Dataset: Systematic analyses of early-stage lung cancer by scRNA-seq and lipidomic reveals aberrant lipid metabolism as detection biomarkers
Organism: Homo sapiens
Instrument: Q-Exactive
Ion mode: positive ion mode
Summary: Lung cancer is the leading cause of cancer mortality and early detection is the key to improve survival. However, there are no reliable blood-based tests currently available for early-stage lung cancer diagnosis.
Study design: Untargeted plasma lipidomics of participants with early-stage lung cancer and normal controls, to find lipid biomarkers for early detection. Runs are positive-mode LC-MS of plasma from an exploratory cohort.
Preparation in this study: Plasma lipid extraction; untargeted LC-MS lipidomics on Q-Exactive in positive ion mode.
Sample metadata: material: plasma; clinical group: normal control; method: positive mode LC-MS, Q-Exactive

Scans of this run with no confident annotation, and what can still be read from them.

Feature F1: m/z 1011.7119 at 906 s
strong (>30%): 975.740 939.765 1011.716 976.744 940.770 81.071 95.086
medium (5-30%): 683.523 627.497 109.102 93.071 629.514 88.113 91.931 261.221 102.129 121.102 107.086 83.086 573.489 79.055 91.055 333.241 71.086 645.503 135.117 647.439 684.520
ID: Losses from the precursor: HCl to 975.740. Small ions: 135.117 C10H15+, 121.102 C9H13+, 109.102 C8H13+, 107.086 C8H11+, 102.129 C6H16N+, 95.086 C7H11+, 93.071 C7H9+, 91.055 C7H7+, 88.113 C5H14N+, 83.086 C6H11+, 81.071 C6H9+, 79.055 C6H7+, 71.086 C5H11+. Formula: undetermined. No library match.

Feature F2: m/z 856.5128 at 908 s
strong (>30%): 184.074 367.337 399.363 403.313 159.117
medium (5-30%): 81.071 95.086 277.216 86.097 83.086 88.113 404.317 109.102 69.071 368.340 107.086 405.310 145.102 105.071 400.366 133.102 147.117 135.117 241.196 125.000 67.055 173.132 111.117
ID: Small ions: 111.117 C8H15+, 109.102 C8H13+, 107.086 C8H11+, 105.071 C8H9+, 95.086 C7H11+, 88.113 C5H14N+, 86.097 C5H12N+, 83.086 C6H11+, 81.071 C6H9+, 69.071 C5H9+, 67.055 C5H7+. Formula: undetermined. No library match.

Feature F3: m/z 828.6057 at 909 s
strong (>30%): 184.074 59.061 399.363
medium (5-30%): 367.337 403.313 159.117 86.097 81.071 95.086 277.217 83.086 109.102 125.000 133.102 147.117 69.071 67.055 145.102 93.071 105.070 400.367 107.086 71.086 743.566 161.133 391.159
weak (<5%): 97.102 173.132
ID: Small ions: 161.133 C12H17+, 145.102 C11H13+, 133.102 C10H13+, 109.102 C8H13+, 107.086 C8H11+, 105.070 C8H9+, 95.086 C7H11+, 93.071 C7H9+, 86.097 C5H12N+, 83.086 C6H11+, 81.071 C6H9+, 71.086 C5H11+, 69.071 C5H9+, 67.055 C5H7+, 59.061 C2H7N2+. Formula: undetermined. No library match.

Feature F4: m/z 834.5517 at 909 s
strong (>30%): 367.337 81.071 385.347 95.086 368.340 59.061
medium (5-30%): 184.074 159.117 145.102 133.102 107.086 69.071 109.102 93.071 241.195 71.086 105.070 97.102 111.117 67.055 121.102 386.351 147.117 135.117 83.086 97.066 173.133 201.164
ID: Small ions: 133.102 C10H13+, 121.102 C9H13+, 111.117 C8H15+, 109.102 C8H13+, 107.086 C8H11+, 105.070 C8H9+, 97.102 C7H13+, 95.086 C7H11+, 93.071 C7H9+, 83.086 C6H11+, 81.071 C6H9+, 71.086 C5H11+, 69.071 C5H9+, 67.055 C5H7+, 59.061 C2H7N2+. Formula: undetermined. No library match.

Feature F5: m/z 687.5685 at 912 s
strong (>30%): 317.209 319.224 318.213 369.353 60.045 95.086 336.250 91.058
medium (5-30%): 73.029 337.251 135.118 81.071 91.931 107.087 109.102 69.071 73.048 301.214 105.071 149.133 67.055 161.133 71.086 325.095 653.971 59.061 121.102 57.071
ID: Tentative composition C45H76NaO3+. A better scan would help confirm this.
Assigned peaks: 319.224 C18H32NaO3+; 317.209 C18H30NaO3+; 301.214 C18H30NaO2+; 161.133 C12H17+; 149.133 C11H17+; 135.118 C10H15+; 121.102 C9H13+; 109.102 C8H13+; 107.087 C8H11+; 105.071 C8H9+; 95.086 C7H11+; 81.071 C6H9+; 73.029 C3H5O2+; 71.086 C5H11+; 69.071 C5H9+; 67.055 C5H7+; 57.071 C4H9+

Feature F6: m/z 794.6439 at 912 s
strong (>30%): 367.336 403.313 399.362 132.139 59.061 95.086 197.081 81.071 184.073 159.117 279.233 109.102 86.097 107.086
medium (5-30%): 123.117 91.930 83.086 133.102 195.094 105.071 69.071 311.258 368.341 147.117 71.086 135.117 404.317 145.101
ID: Small ions: 133.102 C10H13+, 132.139 C7H18NO+, 123.117 C9H15+, 109.102 C8H13+, 107.086 C8H11+, 105.071 C8H9+, 95.086 C7H11+, 86.097 C5H12N+, 83.086 C6H11+, 81.071 C6H9+, 71.086 C5H11+, 69.071 C5H9+, 59.061 C2H7N2+. Formula: undetermined. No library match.

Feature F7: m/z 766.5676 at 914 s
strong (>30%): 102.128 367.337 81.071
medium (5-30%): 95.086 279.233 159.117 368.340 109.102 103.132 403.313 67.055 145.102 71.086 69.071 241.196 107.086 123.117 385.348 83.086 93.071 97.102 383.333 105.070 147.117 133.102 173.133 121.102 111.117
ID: Small ions: 133.102 C10H13+, 123.117 C9H15+, 121.102 C9H13+, 111.117 C8H15+, 109.102 C8H13+, 107.086 C8H11+, 105.070 C8H9+, 102.128 C6H16N+, 97.102 C7H13+, 95.086 C7H11+, 93.071 C7H9+, 83.086 C6H11+, 81.071 C6H9+, 71.086 C5H11+, 69.071 C5H9+, 67.055 C5H7+. Formula: undetermined. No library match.

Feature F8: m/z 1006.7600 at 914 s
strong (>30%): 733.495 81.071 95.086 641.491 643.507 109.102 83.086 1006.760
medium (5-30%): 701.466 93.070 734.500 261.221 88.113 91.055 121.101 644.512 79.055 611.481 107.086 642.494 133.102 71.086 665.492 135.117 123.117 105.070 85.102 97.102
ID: Small ions: 133.102 C10H13+, 109.102 C8H13+, 107.086 C8H11+, 105.070 C8H9+, 97.102 C7H13+, 95.086 C7H11+, 93.070 C7H9+, 91.055 C7H7+, 88.113 C5H14N+, 85.102 C6H13+, 83.086 C6H11+, 81.071 C6H9+, 79.055 C6H7+, 71.086 C5H11+. Often a marker: 91.055 (benzyl or tropylium); isomers are possible. Formula: undetermined. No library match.
